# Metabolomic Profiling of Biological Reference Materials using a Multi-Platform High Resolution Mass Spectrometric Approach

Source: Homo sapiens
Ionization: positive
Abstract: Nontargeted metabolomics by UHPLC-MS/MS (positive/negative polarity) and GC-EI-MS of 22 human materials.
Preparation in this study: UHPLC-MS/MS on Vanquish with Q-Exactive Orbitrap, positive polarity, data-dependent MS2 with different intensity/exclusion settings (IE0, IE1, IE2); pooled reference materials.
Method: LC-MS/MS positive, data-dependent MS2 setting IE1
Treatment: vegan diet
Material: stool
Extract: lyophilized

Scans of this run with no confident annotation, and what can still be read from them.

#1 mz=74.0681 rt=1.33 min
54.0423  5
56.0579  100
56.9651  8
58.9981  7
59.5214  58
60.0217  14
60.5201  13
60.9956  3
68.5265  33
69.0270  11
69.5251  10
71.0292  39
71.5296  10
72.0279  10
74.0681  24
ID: Ion formula C4H9O+; adduct and structure open. What was isolated is the M+1 isotope of that ion.

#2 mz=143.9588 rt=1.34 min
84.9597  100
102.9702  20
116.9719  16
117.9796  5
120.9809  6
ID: Reads as inorganic or metal-containing ion. Estimated probability 0.80.

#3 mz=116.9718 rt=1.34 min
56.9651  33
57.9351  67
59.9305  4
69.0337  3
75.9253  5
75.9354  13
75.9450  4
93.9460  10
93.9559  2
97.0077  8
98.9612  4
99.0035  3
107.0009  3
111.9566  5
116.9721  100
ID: Reads as inorganic or metal-containing ion. Estimated probability 0.80.

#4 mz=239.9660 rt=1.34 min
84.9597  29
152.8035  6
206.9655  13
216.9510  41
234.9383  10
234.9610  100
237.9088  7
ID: Reads as inorganic or metal-containing ion. Estimated probability 0.80.

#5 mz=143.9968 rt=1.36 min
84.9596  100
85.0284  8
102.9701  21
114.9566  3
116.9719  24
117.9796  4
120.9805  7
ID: Reads as inorganic or metal-containing ion. Estimated probability 0.80.

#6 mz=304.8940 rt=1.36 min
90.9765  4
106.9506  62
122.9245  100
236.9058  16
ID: Reads as inorganic or metal-containing ion. Estimated probability 0.80.

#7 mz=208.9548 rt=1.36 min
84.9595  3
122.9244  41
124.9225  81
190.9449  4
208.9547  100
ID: Reads as inorganic or metal-containing ion. Estimated probability 0.80.

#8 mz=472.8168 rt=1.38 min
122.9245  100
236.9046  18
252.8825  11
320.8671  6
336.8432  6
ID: Reads as inorganic or metal-containing ion. Estimated probability 0.80.

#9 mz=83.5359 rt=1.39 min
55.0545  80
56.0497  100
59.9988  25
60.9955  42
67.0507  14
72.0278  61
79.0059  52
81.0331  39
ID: No annotation.

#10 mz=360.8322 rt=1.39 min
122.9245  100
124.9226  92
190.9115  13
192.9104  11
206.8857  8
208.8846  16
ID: Reads as inorganic or metal-containing ion. Estimated probability 0.80.

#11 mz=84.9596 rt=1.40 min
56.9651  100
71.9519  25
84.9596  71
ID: Reads as inorganic or metal-containing ion. Estimated probability 0.80.

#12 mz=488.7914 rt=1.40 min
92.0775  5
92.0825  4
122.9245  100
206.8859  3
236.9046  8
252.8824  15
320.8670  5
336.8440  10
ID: Reads as inorganic or metal-containing ion. Estimated probability 0.80.

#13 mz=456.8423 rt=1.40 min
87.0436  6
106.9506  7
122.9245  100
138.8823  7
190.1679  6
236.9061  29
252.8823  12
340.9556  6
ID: Reads as inorganic or metal-containing ion. Estimated probability 0.80.

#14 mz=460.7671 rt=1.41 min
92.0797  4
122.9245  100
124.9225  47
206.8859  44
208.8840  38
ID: Reads as inorganic or metal-containing ion. Estimated probability 0.80.

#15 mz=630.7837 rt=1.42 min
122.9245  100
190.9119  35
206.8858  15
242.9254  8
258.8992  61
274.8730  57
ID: Reads as inorganic or metal-containing ion. Estimated probability 0.80.
